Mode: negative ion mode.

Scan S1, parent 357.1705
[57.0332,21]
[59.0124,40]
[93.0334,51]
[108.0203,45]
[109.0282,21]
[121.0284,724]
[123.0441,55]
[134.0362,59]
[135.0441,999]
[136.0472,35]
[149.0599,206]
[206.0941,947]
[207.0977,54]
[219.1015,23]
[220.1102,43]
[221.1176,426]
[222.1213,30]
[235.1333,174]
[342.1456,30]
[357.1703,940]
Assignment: The ion is C21H25O5-. Collision energy 27.5.

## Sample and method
Study organism: Carya illinoinensis
MS platform: Q Exactive
Data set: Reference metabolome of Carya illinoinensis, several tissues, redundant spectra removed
